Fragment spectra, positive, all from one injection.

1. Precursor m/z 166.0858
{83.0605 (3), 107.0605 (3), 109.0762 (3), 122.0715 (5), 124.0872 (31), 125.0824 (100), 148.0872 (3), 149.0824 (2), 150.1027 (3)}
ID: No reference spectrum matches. No formula scored well. By mass alone: 125.0824 C5H9N4+, 124.0872 C6H10N3+. Eluted at 7.6 min.

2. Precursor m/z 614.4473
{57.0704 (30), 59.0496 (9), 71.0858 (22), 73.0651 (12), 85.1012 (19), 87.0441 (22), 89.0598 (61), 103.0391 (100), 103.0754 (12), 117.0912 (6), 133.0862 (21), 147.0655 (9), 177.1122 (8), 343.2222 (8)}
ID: Likely CCCCCCCCCCCCOCCOCCOCCOCCOCCOCCOCCOCCOCC(=O)O or a close isomer (C30H60O11, [M+NH4]+). Class: Carboxylic acids and derivatives. Eluted at 6.0 min.
Structure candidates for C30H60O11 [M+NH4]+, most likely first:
- CCCCCCCCCCCCOCCOCCOCCOCCOCCOCCOCCOCCOCC(=O)O: 0.73
- not listed: 0.27
Peaks:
- 177.1122 = C8H17O4+
- 147.0655 = C6H11O4+
- 133.0862 = C6H13O3+
- 117.0912 = C6H13O2+
- 103.0754 = C5H11O2+
- 103.0391 = C4H7O3+
- 89.0598 = C4H9O2+
- 87.0441 = C4H7O2+
- 85.1012 = C6H13+
- 73.0651 = C4H9O+
- 71.0858 = C5H11+
- 59.0496 = C3H7O+
- 57.0704 = C4H9+

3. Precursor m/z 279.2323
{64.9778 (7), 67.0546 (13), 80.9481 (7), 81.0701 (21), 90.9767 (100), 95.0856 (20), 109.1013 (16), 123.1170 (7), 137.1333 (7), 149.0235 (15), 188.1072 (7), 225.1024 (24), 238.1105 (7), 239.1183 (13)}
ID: Best ion formula, uncertain: C18H31O2+. This scan alone may not settle the call. Some main peaks are unassigned, so the spectrum may be mixed. Eluted at 6.8 min.

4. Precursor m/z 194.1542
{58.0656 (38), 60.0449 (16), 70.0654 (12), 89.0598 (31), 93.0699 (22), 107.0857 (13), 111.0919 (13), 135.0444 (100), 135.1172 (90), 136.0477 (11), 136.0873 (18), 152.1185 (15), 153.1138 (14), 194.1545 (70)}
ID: Best ion formula, uncertain: C12H20NO+. The call may need more than this one scan. Eluted at 8.2 min.

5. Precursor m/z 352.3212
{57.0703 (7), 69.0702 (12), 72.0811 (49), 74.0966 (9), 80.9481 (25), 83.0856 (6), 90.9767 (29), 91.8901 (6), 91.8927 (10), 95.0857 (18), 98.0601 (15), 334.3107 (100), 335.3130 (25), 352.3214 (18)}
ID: Composition C22H42NO2+; not identified further. This scan alone may not settle the call. Eluted at 5.8 min.
Peaks:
- 352.3214 = precursor
- 334.3107 = C22H40NO+ loss of H2O
- 98.0601 = C5H8NO+
- 95.0857 = C7H11+
- 83.0856 = C6H11+
- 74.0966 = C4H12N+
- 72.0811 = C4H10N+
- 69.0702 = C5H9+
- 57.0703 = C4H9+

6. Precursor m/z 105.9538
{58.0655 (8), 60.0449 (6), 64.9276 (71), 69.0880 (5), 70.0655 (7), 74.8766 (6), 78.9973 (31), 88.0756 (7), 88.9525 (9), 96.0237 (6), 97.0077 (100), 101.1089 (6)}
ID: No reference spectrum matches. No formula scored well. Eluted at 9.5 min.

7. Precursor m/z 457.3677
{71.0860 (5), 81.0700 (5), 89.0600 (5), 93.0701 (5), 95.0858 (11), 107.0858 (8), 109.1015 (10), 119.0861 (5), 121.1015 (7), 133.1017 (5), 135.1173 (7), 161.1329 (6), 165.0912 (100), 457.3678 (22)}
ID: Likely formula C30H48O3 ([M+H]+, ion C30H49O3+). Eluted at 5.8 min.
Structure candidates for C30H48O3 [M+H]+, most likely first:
- Oleanolic acid, CC1(C)CCC2(C(=O)O)CCC3(C)C(=CCC4C5(C)CCC(O)C(C)(C)C5CCC43C)C2C1: 0.28
- Ursolic acid, CC1CCC2(C(=O)O)CCC3(C)C(=CCC4C5(C)CCC(O)C(C)(C)C5CCC43C)C2C1C: 0.12
- Katonic acid, CC1(C(=O)O)CCC2(C)CCC3(C)C(=CCC4C5(C)CCC(O)C(C)(C)C5CCC43C)C2C1: 0.11
- Dulcioic acid, CC1C(C(=O)O)CCC2(C)CCC3(C)C(=CCC4C5(C)CCC(O)C(C)(C)C5CCC43C)C12: 0.09
- Betulinic Acid, C=C(C)C1CCC2(C(=O)O)CCC3(C)C(CCC4C5(C)CCC(O)C(C)(C)C5CCC43C)C12: 0.05
- not listed: 0.35
Peaks:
- 457.3678 = precursor
- 165.0912 = C10H13O2+
- 161.1329 = C12H17+
- 135.1173 = C10H15+
- 133.1017 = C10H13+
- 121.1015 = C9H13+
- 119.0861 = C9H11+
- 109.1015 = C8H13+
- 107.0858 = C8H11+
- 95.0858 = C7H11+
- 93.0701 = C7H9+
- 81.0700 = C6H9+
- 71.0860 = C5H11+

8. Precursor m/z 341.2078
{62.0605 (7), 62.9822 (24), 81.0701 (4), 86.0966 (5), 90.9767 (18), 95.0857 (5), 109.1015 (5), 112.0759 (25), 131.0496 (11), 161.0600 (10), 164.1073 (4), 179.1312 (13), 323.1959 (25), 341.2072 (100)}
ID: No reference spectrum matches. No formula scored well. By mass alone: 164.1073 C10H14NO+, 112.0759 C6H10NO+, 109.1015 C8H13+, 95.0857 C7H11+, 86.0966 C5H12N+, 81.0701 C6H9+, 62.0605 C2H8NO+. Commonly read as 86.0966 (leucine or isoleucine immonium), though other structures fit. Eluted at 5.4 min.

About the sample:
Sample origin: Homo sapiens
Acquired on: Q Exactive
Study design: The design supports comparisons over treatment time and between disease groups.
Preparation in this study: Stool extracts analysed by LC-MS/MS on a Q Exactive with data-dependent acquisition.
This injection: material: feces; clinical group: Crohn's disease; time: week 6
Dataset: Untargeted Metabolomics Samples UCSD
